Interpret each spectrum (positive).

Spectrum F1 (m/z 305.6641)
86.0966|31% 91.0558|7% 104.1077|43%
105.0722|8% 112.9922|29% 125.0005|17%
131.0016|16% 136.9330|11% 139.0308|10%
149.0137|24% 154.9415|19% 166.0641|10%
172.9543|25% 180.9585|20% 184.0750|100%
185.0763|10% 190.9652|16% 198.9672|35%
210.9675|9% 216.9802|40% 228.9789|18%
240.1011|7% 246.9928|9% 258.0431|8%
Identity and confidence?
By mass alone: 104.1077 C5H14NO+, 86.0966 C5H12N+. Commonly read as 104.1077 (choline), though other structures fit. Formula: undetermined. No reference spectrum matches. Retention 6.9 min.

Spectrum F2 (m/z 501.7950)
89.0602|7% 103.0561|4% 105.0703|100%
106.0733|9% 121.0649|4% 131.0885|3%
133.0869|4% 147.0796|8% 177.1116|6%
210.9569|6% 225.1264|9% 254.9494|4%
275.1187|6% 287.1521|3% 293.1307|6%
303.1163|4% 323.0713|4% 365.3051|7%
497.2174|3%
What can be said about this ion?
By mass alone: 105.0703 C8H9+, 89.0602 C4H9O2+. Formula: undetermined. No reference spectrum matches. Retention 7.0 min.

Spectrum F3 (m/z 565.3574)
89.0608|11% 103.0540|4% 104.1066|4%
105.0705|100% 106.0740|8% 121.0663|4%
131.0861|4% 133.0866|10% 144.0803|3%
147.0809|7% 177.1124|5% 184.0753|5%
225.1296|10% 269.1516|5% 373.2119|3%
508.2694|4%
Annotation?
By mass alone: 105.0705 C8H9+, 89.0608 C4H9O2+. Formula: undetermined. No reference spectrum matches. Retention 7.0 min.

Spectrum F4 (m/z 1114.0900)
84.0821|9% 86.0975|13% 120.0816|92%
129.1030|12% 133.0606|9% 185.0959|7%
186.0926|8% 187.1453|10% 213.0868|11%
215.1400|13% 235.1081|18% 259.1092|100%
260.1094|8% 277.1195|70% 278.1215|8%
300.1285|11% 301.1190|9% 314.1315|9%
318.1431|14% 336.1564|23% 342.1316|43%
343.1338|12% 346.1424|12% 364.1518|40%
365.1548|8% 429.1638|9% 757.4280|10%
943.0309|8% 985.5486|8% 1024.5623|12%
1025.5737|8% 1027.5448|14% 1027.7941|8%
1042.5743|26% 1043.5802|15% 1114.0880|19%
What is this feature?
By mass alone: 120.0816 C8H10N+, 86.0975 C5H12N+, 84.0821 C5H10N+. Commonly read as 120.0816 (phenylalanine immonium), though other structures fit. Formula: undetermined. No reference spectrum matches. Retention 5.0 min.

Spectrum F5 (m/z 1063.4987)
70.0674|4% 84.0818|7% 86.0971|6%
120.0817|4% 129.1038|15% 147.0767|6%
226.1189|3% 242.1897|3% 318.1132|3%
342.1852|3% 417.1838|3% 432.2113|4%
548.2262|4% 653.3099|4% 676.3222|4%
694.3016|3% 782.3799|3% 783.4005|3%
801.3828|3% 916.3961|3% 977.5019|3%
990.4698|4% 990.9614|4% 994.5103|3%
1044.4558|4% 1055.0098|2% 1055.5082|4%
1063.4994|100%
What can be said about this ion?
Mass differences fit C3H2O3 to 977.5019. By mass alone: 147.0767 C5H11N2O3+, 129.1038 C6H13N2O+, 120.0817 C8H10N+, 86.0971 C5H12N+, 84.0818 C5H10N+. Commonly read as 120.0817 (phenylalanine immonium), 86.0971 (leucine or isoleucine immonium), 84.0818 (lysine or pipecolate immonium), though other structures fit. Formula: undetermined. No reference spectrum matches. Retention 4.7 min.

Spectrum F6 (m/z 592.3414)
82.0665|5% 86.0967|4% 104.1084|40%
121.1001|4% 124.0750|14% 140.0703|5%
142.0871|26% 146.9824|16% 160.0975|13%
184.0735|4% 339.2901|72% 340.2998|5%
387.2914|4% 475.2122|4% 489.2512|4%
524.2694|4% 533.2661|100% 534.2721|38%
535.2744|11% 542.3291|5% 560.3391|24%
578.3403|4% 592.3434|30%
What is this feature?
A weak lead: LPC 22:5, C30H52NO7P, [M+Na]+. Retention 6.8 min.
Peak formulas, by exact mass: m/z 82.0665 C5H8N+; m/z 104.1084 C5H14NO+; m/z 142.0871 C7H12NO2+; m/z 146.9824 C2H5NaO4P+; m/z 160.0975 C7H14NO3+; m/z 533.2661 C27H43NaO7P+ (C3H9N lost); m/z 542.3291 C28H49NO7P+ (C2H3Na lost); m/z 592.3434 precursor

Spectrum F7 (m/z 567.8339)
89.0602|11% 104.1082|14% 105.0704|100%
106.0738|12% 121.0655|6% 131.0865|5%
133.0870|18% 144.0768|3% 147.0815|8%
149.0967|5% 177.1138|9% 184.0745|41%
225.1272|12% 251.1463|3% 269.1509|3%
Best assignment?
By mass alone: 133.0870 C6H13O3+, 131.0865 C10H11+, 105.0704 C8H9+, 104.1082 C5H14NO+, 89.0602 C4H9O2+. Commonly read as 133.0870 (polyethylene glycol unit), though other structures fit. Formula: undetermined. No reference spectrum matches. Retention 7.0 min.

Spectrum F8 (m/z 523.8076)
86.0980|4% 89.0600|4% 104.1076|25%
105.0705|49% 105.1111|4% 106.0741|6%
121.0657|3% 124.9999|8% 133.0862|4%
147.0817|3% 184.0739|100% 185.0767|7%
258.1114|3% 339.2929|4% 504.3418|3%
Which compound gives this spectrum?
By mass alone: 105.0705 C8H9+, 104.1076 C5H14NO+. Commonly read as 104.1076 (choline), though other structures fit. Formula: undetermined. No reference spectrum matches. Retention 7.0 min.

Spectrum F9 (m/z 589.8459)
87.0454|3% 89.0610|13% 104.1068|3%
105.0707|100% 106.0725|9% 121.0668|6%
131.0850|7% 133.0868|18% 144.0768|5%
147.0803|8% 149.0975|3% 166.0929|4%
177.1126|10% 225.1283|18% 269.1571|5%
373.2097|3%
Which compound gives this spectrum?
By mass alone: 133.0868 C6H13O3+, 105.0707 C8H9+, 89.0610 C4H9O2+. Commonly read as 133.0868 (polyethylene glycol unit), though other structures fit. Formula: undetermined. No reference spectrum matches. Retention 7.0 min.

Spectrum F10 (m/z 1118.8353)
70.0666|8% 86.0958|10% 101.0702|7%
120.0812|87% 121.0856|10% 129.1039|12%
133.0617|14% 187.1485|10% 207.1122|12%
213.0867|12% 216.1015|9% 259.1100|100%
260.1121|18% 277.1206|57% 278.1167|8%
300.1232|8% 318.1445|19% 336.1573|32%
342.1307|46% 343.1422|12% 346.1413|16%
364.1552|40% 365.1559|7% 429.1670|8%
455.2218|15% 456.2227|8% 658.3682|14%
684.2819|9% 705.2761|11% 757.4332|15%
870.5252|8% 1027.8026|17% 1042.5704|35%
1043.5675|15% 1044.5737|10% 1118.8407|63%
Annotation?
By mass alone: 129.1039 C6H13N2O+, 120.0812 C8H10N+. Commonly read as 120.0812 (phenylalanine immonium), though other structures fit. Formula: undetermined. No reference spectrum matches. Retention 5.0 min.

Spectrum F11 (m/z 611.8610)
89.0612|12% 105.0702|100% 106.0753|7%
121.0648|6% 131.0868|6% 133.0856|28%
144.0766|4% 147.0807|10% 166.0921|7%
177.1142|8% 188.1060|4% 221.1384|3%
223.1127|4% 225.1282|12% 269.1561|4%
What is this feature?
By mass alone: 131.0868 C10H11+, 105.0702 C8H9+, 89.0612 C4H9O2+. Formula: undetermined. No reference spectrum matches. Retention 7.0 min.

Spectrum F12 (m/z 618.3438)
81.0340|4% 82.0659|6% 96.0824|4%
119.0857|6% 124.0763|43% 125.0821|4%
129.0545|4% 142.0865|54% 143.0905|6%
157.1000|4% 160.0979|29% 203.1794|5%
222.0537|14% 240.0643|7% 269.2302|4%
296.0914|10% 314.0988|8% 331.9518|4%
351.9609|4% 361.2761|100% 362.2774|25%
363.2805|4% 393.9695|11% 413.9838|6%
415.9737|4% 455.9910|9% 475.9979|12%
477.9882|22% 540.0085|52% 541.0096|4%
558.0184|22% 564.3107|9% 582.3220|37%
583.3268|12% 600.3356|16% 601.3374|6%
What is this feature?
Mass differences fit H2O to 600.3356, 2 H2O to 582.3220. By mass alone: 160.0979 C7H14NO3+, 119.0857 C9H11+, 82.0659 C5H8N+. Formula: undetermined. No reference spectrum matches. Retention 6.4 min.

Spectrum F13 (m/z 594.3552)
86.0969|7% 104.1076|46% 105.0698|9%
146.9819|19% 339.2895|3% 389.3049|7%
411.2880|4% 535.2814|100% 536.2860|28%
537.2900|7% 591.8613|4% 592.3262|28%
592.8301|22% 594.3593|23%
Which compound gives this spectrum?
A weak lead: LPC 22:4, C30H54NO7P, [M+Na]+. Retention 6.9 min.
Peak formulas, by exact mass: m/z 86.0969 C5H12N+; m/z 104.1076 C5H14NO+; m/z 105.0698 C8H9+; m/z 146.9819 C2H5NaO4P+; m/z 535.2814 C27H45NaO7P+ (C3H9N lost); m/z 594.3593 precursor

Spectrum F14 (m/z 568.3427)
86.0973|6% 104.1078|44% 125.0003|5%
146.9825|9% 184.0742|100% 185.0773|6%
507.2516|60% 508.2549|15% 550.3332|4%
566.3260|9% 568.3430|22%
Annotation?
Likely the lipid LPC 22:6 (C30H50NO7P, [M+H]+). Retention 6.5 min.
Peak formulas, by exact mass: m/z 86.0973 C5H12N+; m/z 104.1078 C5H14NO+; m/z 125.0003 C2H6O4P+; m/z 184.0742 C5H15NO4P+; m/z 568.3430 precursor

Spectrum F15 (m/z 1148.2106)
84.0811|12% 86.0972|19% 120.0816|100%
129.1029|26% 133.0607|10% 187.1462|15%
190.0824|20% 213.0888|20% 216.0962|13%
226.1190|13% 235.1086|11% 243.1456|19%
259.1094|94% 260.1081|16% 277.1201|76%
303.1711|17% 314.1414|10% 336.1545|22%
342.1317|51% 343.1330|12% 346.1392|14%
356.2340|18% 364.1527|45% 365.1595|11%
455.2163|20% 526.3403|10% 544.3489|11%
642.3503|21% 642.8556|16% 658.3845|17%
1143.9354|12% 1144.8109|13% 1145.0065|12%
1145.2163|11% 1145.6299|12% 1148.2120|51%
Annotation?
By mass alone: 120.0816 C8H10N+, 86.0972 C5H12N+, 84.0811 C5H10N+. Commonly read as 120.0816 (phenylalanine immonium), 86.0972 (leucine or isoleucine immonium), though other structures fit. Formula: undetermined. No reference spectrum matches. Retention 5.1 min.

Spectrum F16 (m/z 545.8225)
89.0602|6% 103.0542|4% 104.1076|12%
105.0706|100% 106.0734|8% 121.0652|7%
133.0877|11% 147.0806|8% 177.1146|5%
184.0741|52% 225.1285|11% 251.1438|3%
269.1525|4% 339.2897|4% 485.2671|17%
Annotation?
By mass alone: 105.0706 C8H9+, 104.1076 C5H14NO+, 89.0602 C4H9O2+. Formula: undetermined. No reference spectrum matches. Retention 7.0 min.

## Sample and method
Source given for the study: food metagenome
Mass spectrometer: maXis
Preparation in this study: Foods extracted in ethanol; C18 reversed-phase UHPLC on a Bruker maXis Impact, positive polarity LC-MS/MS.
Sample metadata: dose: 10x dilution; extract: ethanol; material: food; method: C18 RP-UHPLC, positive mode, maXis Impact
Title: FOOD Project - Plate 1
MassIVE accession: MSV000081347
